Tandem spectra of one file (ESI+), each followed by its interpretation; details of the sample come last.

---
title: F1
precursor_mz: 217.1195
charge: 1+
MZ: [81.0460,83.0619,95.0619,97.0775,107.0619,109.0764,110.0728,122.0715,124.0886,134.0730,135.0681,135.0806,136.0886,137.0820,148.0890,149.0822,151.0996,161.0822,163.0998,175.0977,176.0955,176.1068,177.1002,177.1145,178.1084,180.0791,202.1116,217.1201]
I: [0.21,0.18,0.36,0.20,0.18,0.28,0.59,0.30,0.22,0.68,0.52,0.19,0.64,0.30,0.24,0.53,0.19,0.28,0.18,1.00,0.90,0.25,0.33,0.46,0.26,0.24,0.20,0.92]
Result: Ion formula probably C10H13N6+. A better scan would help confirm this. Retention time: 6.4 min.

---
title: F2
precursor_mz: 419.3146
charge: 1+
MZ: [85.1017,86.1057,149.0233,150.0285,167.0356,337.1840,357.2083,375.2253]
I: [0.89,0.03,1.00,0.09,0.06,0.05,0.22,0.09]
annotation: ["C6H13+",null,"C8H5O3+",null,null,null,null,null]
Result: [M+H]+ of C26H42O4; a weak lead is Diisononyl phthalate, CC(C)CCCCCCOC(=O)c1ccccc1C(=O)OCCCCCCC(C)C or something close to it. Retention time: 6.2 min.
Chance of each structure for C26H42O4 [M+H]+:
Diisononyl phthalate, CC(C)CCCCCCOC(=O)c1ccccc1C(=O)OCCCCCCC(C)C, p=56%
Dinonyl phthalate, CCCCCCCCCOC(=O)c1ccccc1C(=O)OCCCCCCCCC, p=4%
not listed, p=40%

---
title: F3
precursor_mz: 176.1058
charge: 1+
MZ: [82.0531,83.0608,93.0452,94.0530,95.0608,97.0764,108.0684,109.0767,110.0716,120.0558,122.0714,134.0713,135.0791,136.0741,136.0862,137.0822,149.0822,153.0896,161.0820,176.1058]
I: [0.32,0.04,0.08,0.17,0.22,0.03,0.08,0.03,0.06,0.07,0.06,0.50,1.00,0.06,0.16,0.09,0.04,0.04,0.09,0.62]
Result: By mass alone: 137.0822 C6H9N4+, 134.0713 C7H8N3+, 122.0714 C6H8N3+, 120.0558 C6H6N3+, 110.0716 C5H8N3+. Retention time: 6.3 min.

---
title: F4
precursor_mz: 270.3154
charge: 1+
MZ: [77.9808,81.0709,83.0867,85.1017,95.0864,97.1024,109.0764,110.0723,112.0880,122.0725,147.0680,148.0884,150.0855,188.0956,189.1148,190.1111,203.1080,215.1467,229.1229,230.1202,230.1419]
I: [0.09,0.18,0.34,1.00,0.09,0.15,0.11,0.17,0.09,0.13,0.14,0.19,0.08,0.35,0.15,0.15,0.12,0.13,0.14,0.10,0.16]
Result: By mass alone: 85.1017 C6H13+. Retention time: 6.2 min.

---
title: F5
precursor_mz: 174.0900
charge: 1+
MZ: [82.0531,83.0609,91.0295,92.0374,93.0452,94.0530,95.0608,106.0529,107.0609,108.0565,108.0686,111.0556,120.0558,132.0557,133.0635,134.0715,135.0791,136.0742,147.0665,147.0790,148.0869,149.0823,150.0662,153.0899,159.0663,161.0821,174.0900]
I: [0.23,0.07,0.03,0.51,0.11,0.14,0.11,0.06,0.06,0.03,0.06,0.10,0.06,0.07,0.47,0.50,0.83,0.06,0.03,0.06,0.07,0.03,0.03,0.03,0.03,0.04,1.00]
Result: By mass alone: 134.0715 C7H8N3+, 132.0557 C7H6N3+, 120.0558 C6H6N3+, 107.0609 C6H7N2+, 95.0608 C5H7N2+. Retention time: 6.3 min.

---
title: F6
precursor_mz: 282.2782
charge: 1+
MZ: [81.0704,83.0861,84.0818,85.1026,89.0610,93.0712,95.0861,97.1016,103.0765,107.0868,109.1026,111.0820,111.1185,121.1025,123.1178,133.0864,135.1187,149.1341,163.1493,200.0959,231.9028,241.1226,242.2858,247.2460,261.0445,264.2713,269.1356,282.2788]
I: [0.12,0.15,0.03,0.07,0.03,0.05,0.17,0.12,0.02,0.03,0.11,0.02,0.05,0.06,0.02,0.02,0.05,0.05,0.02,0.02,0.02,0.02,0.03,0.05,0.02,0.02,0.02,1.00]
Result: The ion is C18H36NO+. May be an in-source fragment. Retention time: 6.0 min.

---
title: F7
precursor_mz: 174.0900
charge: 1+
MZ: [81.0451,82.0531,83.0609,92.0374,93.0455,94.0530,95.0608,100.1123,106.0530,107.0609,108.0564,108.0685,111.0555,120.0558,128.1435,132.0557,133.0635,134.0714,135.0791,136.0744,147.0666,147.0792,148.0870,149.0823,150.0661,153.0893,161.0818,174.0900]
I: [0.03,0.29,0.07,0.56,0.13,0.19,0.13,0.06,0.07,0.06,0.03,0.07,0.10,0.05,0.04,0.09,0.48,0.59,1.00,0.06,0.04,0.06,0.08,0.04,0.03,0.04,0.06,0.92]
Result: By mass alone: 134.0714 C7H8N3+, 132.0557 C7H6N3+, 120.0558 C6H6N3+, 107.0609 C6H7N2+, 95.0608 C5H7N2+. Retention time: 6.1 min.

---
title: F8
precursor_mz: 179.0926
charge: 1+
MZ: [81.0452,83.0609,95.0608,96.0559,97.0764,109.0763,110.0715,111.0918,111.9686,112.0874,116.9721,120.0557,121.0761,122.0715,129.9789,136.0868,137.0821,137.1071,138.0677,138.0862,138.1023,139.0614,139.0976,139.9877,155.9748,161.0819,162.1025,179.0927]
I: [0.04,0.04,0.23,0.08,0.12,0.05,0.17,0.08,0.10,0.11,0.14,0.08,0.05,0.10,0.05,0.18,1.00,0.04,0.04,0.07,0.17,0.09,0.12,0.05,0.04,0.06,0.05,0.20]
annotation: ["C4H5N2+","C4H7N2+","C5H7N2+","C4H6N3+","C5H9N2+","C6H9N2+","C5H8N3+","C6H11N2+",null,"C5H10N3+",null,"C6H6N3+","C7H9N2+","C6H8N3+",null,"C7H10N3+","C6H9N4+",null,null,null,null,"C5H7N4O+",null,null,null,"C8H9N4+",null,"C8H11N4O+ (precursor)"]
Result: C8H11N4O+; most likely C8H10N4O as [M+H]+. No structure assigned. Retention time: 6.1 min.

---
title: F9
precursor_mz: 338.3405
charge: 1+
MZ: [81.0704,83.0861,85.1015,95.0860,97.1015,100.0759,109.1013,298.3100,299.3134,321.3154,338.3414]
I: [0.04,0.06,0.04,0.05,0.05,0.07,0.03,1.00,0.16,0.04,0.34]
annotation: [null,"C6H11+",null,"C7H11+","C7H13+","C5H10NO+",null,"C19H40NO+",null,"C22H41O+","C22H44NO+ (precursor)"]
Result: Ion formula probably C22H44NO+. Retention time: 6.2 min.

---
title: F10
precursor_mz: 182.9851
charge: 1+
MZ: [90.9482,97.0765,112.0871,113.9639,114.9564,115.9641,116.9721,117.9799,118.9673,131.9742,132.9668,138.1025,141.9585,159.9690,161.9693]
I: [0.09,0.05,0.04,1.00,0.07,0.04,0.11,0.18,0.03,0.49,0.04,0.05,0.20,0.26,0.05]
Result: Reads as inorganic or metal-containing ion. Retention time: 6.1 min.

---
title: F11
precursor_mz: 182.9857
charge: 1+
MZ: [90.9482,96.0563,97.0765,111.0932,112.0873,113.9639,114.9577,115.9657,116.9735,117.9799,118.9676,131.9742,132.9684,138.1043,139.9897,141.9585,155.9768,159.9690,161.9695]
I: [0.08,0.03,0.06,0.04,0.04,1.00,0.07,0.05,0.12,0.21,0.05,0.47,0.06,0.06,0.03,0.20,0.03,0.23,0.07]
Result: Reads as inorganic or metal-containing ion. Retention time: 6.3 min.

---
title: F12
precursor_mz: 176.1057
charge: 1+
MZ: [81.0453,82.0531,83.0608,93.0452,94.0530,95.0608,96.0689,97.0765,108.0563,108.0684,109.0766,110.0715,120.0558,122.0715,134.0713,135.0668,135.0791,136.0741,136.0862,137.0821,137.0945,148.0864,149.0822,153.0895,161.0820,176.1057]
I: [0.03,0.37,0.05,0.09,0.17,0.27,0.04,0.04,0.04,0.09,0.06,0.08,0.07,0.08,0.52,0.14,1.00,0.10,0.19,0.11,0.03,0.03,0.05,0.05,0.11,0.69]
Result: By mass alone: 149.0822 C7H9N4+, 135.0668 C6H7N4+, 134.0713 C7H8N3+, 122.0715 C6H8N3+, 120.0558 C6H6N3+, 110.0715 C5H8N3+, 109.0766 C6H9N2+. Retention time: 6.0 min.

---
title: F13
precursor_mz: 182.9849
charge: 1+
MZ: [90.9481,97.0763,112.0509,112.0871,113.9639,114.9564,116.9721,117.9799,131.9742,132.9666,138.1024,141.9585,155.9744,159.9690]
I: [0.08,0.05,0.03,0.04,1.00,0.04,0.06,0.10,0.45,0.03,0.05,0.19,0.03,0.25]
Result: Reads as inorganic or metal-containing ion. Retention time: 6.0 min.

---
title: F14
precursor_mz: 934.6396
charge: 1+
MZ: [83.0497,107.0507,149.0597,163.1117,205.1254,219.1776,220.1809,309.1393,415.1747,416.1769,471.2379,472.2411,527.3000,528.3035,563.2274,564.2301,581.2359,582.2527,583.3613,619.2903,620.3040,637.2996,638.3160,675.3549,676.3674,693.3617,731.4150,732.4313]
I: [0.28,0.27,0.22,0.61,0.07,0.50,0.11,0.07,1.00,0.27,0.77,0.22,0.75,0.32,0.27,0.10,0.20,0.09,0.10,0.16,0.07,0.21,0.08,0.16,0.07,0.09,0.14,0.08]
annotation: ["C5H7O+",null,"C9H9O2+","C11H15O+",null,null,null,null,"C23H27O7+",null,"C27H35O7+",null,"C31H43O7+",null,null,null,null,null,null,null,null,"C36H45O10+",null,null,null,null,null,null]
Result: Likely CC(C)(C)c1cc(CCC(=O)OCC(CO)(COC(=O)CCc2cc(C(C)(C)C)c(O)c(C(C)(C)C)c2)COC(=O)CCc2cc(C(C)(C)C)c(O)c(C(C)(C)C)c2)cc(C(C)(C)C)c1O (C56H84O10, [M+NH4]+). Retention time: 6.2 min.
Chance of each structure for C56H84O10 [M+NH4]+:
CC(C)(C)c1cc(CCC(=O)OCC(CO)(COC(=O)CCc2cc(C(C)(C)C)c(O)c(C(C)(C)C)c2)COC(=O)CCc2cc(C(C)(C)C)c(O)c(C(C)(C)C)c2)cc(C(C)(C)C)c1O, p=75%
not listed, p=25%

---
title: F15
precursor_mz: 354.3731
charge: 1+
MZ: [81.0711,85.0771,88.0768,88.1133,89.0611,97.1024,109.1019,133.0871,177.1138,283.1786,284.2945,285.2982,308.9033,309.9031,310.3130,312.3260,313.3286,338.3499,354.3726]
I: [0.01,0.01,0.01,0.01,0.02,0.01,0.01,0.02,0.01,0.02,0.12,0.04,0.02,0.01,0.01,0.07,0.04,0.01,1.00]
annotation: [null,null,"C4H10NO+",null,null,"C7H13+","C8H13+",null,null,null,"C18H38NO+",null,null,null,null,"C20H42NO+",null,null,"C23H48NO+ (precursor)"]
Result: [M+H]+ of C23H47NO; a weak lead is N-(3-methylbutyl)octadecanamide, CCCCCCCCCCCCCCCCCC(=O)NCCC(C)C or something close to it. Retention time: 6.4 min.
Chance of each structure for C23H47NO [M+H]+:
N-(3-methylbutyl)octadecanamide, CCCCCCCCCCCCCCCCCC(=O)NCCC(C)C, p=13%
amylamine-C18:0, CCCCCCCCCCCCCCCCCC(=O)NCCCCC, p=5%
N-(3-methylbutan-2-yl)octadecanamide, CCCCCCCCCCCCCCCCCC(=O)NC(C)C(C)C, p=4%
N-pentan-3-yloctadecanamide, CCCCCCCCCCCCCCCCCC(=O)NC(CC)CC, p=4%
not listed, p=74%

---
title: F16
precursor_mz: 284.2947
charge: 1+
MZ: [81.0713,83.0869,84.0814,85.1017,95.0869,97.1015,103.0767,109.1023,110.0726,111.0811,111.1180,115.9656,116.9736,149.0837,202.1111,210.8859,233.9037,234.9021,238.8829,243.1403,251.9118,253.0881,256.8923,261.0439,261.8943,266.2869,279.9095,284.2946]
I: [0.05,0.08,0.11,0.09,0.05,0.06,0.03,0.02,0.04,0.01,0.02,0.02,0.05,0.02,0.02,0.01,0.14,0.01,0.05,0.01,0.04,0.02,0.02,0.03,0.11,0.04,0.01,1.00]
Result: The ion is C18H38NO+. May be an in-source fragment. Retention time: 6.4 min.

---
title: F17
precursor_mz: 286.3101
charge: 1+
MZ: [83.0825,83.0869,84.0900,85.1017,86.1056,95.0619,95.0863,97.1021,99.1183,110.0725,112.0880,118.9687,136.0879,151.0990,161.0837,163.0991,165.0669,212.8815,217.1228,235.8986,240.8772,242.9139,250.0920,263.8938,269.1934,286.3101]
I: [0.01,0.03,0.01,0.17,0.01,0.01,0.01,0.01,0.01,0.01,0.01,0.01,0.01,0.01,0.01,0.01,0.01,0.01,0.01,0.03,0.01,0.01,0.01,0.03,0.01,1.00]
annotation: [null,null,null,"C6H13+",null,null,"C7H11+","C7H13+",null,null,null,null,null,null,null,null,null,null,null,null,null,null,null,null,null,"C18H40NO+ (precursor)"]
Result: Ion formula probably C18H40NO+. Retention time: 6.1 min.

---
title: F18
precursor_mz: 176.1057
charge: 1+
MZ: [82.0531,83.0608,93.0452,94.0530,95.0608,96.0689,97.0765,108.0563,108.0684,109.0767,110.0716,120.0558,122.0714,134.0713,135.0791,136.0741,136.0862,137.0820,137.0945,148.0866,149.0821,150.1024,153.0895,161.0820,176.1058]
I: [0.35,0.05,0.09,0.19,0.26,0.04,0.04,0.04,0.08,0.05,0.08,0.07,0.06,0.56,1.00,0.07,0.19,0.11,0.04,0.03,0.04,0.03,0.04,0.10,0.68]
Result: By mass alone: 134.0713 C7H8N3+, 122.0714 C6H8N3+, 120.0558 C6H6N3+, 110.0716 C5H8N3+. Retention time: 6.1 min.

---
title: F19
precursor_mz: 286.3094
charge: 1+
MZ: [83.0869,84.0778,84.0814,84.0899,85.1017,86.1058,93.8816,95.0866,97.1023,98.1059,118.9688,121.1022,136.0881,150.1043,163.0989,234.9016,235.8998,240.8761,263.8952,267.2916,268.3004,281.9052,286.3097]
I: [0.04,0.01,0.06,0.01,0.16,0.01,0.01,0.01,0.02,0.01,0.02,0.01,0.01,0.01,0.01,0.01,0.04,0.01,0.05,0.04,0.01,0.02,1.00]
annotation: [null,null,"C5H10N+",null,"C6H13+",null,null,"C7H11+","C7H13+",null,null,null,null,null,null,null,null,null,null,null,"C18H38N+",null,"C18H40NO+ (precursor)"]
Result: C18H40NO+; most likely C18H39NO as [M+H]+. No structure assigned. A better scan would help confirm this. Retention time: 6.3 min.

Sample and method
MS platform: Q Exactive
Study design: Skin and clothing surfaces of volunteers were swabbed to map the chemicals found on the body and belongings. Samples from head, hands, face, pants and shoes were collected from several volunteers and analyzed by untargeted MS/MS.
Run type: blank
Project: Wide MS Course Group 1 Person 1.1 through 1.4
